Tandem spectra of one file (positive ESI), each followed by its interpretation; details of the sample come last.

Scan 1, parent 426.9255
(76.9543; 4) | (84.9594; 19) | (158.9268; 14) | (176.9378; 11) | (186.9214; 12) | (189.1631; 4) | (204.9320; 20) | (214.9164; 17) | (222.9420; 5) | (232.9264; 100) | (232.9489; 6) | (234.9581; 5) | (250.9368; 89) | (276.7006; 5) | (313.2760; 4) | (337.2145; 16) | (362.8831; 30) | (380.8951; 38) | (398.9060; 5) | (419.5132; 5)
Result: Likely inorganic or metal-containing ion. Elutes at 323 s.

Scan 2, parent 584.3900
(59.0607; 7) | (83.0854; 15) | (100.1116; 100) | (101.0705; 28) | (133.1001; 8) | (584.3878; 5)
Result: Formula: undetermined. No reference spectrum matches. Elutes at 328 s.

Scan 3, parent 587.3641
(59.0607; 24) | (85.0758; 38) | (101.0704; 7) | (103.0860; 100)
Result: Formula: undetermined. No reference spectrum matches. Elutes at 331 s.

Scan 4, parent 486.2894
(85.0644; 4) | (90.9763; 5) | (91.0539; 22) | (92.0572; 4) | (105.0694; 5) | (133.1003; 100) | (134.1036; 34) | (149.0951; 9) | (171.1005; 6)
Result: [M+H]+ of C29H40O6; a weak lead is CCCc1ccc(C2OC(C(O)CO)C3OC(c4ccc(CCC)cc4)OC(CCC)C3O2)cc1 or something close to it. The selected precursor is its M+1 isotope peak. Elutes at 333 s.

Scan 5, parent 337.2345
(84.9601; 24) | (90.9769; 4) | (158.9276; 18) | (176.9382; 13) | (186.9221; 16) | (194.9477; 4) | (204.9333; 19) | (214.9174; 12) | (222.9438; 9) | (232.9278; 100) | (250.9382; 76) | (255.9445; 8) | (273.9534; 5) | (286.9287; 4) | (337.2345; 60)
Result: Composition C18H34NaO4+; not identified further. Another ion of the same compound would help confirm this. Some main peaks are unassigned, so the spectrum may be mixed. Elutes at 348 s.

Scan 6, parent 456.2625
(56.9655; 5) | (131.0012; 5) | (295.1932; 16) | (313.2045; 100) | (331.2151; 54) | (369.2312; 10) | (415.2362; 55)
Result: Tentative formulas, best first: C20H44NO6P2+, score 0.13. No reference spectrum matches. Elutes at 353 s.

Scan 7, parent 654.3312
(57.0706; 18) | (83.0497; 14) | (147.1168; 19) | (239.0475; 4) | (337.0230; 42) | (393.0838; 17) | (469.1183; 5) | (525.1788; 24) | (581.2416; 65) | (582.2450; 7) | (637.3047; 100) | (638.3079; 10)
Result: Tentative composition C33H54NO8P2+. Elutes at 354 s.
Candidates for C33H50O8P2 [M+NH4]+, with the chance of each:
  CC(C)(C)c1ccc(OP2(=O)OCC3(CO2)COP(=O)(Oc2ccc(C(C)(C)C)cc2C(C)(C)C)OC3)c(C(C)(C)C)c1: 51%
  none of these: 49%
Peak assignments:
  57.0706 C4H9+
  83.0497 C5H7O+
  147.1168 C11H15+
  393.0838 C15H23O8P2+
  469.1183 C21H27O8P2+
  525.1788 C25H35O8P2+
  581.2416 C29H43O8P2+
  637.3047 C33H51O8P2+

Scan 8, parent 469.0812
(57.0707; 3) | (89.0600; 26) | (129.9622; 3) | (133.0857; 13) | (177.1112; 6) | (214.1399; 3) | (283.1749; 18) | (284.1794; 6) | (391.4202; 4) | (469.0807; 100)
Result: Formula: undetermined. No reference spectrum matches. Elutes at 380 s.

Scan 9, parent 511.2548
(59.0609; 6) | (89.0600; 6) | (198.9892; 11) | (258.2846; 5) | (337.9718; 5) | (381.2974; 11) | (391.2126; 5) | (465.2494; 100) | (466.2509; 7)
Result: Losses from the precursor: CH2O2 to 465.2494. Formula: undetermined. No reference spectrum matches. Elutes at 388 s.

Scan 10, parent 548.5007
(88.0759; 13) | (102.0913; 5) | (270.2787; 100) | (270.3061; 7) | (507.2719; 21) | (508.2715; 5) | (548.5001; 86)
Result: Tentative composition C33H67NNaO3+. Another ion of the same compound would help confirm this. Elutes at 389 s.
Peak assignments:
  88.0759 C4H10NO+
  102.0913 C5H12NO+
  270.2787 C17H36NO+
  548.5001 C33H67NNaO3+ precursor

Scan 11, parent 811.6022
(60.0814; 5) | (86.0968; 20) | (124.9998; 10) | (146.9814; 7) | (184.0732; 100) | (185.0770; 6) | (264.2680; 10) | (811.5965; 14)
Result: A weak lead: PC 38:4, C46H84NO8P, [M+H]+. The selected precursor is its M+1 isotope peak. Elutes at 403 s.

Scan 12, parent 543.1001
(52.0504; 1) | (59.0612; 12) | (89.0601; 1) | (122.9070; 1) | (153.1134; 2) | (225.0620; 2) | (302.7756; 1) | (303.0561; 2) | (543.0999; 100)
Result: Formula: undetermined. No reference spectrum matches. Elutes at 408 s.

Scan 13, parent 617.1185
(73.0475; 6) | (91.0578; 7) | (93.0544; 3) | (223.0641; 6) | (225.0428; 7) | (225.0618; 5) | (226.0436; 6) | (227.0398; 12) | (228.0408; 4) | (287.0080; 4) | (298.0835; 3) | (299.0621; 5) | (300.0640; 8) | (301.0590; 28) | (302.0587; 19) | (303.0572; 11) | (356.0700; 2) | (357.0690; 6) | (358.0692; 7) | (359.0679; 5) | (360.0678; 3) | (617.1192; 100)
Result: Formula: undetermined. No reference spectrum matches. Elutes at 429 s.

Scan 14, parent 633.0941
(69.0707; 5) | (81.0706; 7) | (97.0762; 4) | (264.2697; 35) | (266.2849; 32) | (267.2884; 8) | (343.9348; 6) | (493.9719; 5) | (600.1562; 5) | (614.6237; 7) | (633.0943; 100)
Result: Formula: undetermined. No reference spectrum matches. Elutes at 430 s.

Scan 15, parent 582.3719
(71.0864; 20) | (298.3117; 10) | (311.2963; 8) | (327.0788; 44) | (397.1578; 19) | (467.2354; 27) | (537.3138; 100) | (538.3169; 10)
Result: Losses from the precursor: C2H7N to 537.3138. Formula: undetermined. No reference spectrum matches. Elutes at 430 s.

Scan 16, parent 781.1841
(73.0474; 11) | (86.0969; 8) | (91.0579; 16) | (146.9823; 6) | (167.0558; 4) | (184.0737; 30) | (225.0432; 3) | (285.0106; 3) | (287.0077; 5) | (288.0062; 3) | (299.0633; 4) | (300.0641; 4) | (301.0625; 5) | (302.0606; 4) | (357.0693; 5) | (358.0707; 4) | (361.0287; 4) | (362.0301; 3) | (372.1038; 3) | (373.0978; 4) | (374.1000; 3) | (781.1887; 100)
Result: Formula: undetermined. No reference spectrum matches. Elutes at 438 s.

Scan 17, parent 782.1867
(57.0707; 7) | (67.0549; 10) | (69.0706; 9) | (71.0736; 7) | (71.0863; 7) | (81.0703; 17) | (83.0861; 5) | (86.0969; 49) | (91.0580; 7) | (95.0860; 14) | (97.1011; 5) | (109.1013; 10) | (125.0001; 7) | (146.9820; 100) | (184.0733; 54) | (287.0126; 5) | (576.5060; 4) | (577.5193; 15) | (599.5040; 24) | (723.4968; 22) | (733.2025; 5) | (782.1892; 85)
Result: Formula: undetermined. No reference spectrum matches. Elutes at 438 s.

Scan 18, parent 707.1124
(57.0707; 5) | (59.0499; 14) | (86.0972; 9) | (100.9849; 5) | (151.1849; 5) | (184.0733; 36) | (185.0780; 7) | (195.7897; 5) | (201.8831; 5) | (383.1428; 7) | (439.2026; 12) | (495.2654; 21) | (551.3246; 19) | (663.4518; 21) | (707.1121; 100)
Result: Formula: undetermined. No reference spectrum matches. Elutes at 447 s.

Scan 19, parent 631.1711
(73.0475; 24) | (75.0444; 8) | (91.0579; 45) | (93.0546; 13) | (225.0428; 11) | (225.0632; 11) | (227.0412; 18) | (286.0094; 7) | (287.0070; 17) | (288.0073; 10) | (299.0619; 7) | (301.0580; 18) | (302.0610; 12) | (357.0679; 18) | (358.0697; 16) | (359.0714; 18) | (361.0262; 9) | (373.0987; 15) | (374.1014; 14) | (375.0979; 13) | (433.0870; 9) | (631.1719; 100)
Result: Formula: undetermined. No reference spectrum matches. Elutes at 447 s.

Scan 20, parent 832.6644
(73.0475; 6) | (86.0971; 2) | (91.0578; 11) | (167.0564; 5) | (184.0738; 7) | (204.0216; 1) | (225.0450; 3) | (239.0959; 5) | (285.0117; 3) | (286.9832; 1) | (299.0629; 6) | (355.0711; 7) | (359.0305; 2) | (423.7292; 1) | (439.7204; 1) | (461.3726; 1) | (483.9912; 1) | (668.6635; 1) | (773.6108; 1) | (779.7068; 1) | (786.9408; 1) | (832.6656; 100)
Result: Formula: undetermined. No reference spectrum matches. Elutes at 450 s.

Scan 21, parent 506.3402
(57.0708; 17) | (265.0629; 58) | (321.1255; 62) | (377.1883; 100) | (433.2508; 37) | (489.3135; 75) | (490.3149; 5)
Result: [M+NH4]+ of C29H45O4P; best candidate, uncertain: bis(2,4-ditert-butylphenyl) methyl phosphate, COP(=O)(Oc1ccc(C(C)(C)C)cc1C(C)(C)C)Oc1ccc(C(C)(C)C)cc1C(C)(C)C. Elutes at 451 s.
Candidates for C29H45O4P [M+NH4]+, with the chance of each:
  bis(2,4-ditert-butylphenyl) methyl phosphate, COP(=O)(Oc1ccc(C(C)(C)C)cc1C(C)(C)C)Oc1ccc(C(C)(C)C)cc1C(C)(C)C: 64%
  none of these: 36%
Peak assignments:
  57.0708 C4H9+
  321.1255 C17H22O4P+
  377.1883 C21H30O4P+
  433.2508 C25H38O4P+
  489.3135 C29H46O4P+

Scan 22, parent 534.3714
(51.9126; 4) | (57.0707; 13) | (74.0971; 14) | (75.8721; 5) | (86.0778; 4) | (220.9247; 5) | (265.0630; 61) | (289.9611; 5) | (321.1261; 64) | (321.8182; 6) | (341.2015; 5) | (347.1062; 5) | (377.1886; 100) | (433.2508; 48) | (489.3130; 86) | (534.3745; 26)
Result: Losses from the precursor: C2H7N to 489.3130. Tentative formulas, best first: C31H53NO4P+, score 0.15. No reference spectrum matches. Elutes at 452 s.

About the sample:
Organism or sample type: Homo sapiens
Study design: Extracts of sunitinib-resistant clear cell renal cell carcinoma cells (Caki-1-SR) were treated with single drugs or an optimized four-drug combination, and compared with untreated control cells. Lipid and drug metabolites were profiled by LC-HRMS/MS in positive mode to understand the mechanism of the combination.
Sample metadata: treatment: sham control; material: cancer cell extract; method: positive mode LC-MS, Q Exactive
Title: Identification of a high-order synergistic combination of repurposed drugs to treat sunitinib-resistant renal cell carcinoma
